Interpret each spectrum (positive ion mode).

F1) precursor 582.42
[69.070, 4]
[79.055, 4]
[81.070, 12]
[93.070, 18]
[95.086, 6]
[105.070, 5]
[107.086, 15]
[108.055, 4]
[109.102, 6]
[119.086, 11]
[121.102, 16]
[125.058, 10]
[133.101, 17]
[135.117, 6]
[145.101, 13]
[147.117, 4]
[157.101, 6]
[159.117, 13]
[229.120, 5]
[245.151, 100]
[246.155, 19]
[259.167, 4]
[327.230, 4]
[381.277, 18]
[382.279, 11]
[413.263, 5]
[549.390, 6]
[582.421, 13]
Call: Small ions: 133.101 C10H13+, 107.086 C8H11+, 93.070 C7H9+. Retention 7.6 min.

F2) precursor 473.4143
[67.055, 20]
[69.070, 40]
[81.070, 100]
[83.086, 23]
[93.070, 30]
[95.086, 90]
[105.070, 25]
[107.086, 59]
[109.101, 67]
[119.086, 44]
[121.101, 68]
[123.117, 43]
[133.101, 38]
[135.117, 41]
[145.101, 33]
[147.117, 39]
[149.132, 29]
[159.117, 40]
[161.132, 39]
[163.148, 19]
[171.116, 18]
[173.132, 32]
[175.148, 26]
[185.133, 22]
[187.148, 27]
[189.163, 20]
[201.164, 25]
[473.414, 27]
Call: Small ions: 109.101 C8H13+, 95.086 C7H11+, 81.070 C6H9+. Retention 7.6 min.

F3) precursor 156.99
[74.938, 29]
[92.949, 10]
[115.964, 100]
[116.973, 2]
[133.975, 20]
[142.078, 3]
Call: Likely inorganic or metal-containing ion. Retention 7.6 min.

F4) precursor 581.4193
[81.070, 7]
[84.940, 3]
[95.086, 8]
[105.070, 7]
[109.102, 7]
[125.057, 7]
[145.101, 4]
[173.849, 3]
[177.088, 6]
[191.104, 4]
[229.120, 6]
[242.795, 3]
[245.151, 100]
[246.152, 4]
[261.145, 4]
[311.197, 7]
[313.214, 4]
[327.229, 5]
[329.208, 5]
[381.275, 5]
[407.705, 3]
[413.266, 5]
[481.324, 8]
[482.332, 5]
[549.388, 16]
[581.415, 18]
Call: Small ions: 105.070 C8H9+, 95.086 C7H11+, 81.070 C6H9+. Retention 7.6 min.

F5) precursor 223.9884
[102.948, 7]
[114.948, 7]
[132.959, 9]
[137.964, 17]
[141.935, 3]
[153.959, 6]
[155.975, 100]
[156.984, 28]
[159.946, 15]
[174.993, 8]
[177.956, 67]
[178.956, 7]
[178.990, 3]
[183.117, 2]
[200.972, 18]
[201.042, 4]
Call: Likely inorganic or metal-containing ion. Retention 7.6 min.

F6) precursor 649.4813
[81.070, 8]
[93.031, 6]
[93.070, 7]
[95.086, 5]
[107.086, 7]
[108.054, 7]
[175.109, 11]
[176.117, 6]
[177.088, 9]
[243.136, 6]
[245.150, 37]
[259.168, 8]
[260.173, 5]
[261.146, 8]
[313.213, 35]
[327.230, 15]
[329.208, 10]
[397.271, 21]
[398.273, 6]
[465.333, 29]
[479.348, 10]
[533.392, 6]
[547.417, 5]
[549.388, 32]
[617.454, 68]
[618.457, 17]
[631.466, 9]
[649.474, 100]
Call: Small ions: 107.086 C8H11+, 93.070 C7H9+, 81.070 C6H9+. Retention 7.6 min.

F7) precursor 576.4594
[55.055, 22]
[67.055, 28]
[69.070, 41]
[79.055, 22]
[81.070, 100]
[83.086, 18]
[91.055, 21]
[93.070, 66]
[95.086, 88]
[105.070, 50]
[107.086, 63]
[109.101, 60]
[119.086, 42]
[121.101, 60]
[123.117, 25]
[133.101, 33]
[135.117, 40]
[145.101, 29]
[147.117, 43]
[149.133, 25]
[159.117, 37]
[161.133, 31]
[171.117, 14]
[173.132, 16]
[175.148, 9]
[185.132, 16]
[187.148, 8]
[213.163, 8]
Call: Small ions: 95.086 C7H11+, 93.070 C7H9+, 81.070 C6H9+. Retention 7.6 min.

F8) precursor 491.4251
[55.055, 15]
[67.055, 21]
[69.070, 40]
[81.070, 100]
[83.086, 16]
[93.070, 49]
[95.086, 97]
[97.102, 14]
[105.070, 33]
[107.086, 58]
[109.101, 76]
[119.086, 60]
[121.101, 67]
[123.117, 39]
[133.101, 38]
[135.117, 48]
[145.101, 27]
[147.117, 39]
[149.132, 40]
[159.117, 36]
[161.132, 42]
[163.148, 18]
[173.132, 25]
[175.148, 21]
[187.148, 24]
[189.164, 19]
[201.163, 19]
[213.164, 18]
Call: Small ions: 109.101 C8H13+, 95.086 C7H11+, 81.070 C6H9+. Retention 7.6 min.

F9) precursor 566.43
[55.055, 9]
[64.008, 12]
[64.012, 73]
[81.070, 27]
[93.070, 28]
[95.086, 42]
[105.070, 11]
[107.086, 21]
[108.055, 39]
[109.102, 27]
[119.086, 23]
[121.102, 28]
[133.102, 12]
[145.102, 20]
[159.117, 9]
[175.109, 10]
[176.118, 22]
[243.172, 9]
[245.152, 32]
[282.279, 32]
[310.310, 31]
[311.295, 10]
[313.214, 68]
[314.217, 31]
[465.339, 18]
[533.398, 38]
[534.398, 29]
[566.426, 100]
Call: Small ions: 109.102 C8H13+, 95.086 C7H11+, 93.070 C7H9+. Retention 7.6 min.

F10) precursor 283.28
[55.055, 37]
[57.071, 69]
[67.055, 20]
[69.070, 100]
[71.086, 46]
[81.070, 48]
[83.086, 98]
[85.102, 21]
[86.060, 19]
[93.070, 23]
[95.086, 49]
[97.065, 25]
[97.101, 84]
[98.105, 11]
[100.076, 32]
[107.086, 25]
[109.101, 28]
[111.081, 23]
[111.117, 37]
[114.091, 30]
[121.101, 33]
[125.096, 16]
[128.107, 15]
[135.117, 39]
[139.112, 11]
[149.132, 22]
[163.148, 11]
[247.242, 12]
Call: Small ions: 83.086 C6H11+, 81.070 C6H9+. Retention 7.6 min.

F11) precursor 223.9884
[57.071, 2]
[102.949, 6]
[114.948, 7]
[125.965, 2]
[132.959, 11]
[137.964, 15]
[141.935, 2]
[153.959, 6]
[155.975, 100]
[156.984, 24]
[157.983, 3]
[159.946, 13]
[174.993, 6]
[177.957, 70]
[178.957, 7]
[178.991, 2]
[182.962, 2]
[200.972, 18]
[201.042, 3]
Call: Likely inorganic or metal-containing ion. Retention 7.6 min.

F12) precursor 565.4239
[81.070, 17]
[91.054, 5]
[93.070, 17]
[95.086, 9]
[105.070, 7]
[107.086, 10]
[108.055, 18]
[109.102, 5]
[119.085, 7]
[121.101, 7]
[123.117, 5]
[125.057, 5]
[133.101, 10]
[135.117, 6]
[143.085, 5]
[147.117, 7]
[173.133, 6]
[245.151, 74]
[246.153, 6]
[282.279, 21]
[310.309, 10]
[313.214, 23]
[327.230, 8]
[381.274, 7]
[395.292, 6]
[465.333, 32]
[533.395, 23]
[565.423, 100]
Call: Small ions: 107.086 C8H11+, 93.070 C7H9+, 81.070 C6H9+. Retention 7.6 min.

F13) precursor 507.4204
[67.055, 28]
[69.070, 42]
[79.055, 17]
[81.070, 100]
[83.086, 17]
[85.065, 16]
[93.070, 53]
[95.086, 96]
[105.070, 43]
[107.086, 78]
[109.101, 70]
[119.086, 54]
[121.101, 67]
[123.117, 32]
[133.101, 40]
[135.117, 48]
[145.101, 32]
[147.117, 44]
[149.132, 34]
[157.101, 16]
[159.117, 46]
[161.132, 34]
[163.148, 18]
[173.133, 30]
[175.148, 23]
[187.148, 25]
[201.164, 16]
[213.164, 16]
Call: Small ions: 107.086 C8H11+, 95.086 C7H11+, 81.070 C6H9+. Retention 7.6 min.

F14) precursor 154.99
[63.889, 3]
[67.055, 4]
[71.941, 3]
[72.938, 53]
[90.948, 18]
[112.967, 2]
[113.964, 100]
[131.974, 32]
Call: Likely inorganic or metal-containing ion. Retention 7.6 min.

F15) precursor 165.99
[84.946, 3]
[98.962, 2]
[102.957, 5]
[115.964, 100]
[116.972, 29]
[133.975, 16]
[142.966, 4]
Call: Likely inorganic or metal-containing ion. Retention 7.6 min.

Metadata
Organism: Euphorbiaceae
Acquired on: Q-Exactive Plus
Study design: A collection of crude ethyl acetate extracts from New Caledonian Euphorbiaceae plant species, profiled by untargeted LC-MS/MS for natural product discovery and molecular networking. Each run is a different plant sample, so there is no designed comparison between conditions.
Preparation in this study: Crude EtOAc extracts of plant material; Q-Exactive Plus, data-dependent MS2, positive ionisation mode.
Material: plant crude extract
Setting: New Caledonia
Method: Q-Exactive Plus, ddMS2, positive mode
Extract: ethyl acetate
Dataset: New Caledonian Euphorbiaceae part1
MassIVE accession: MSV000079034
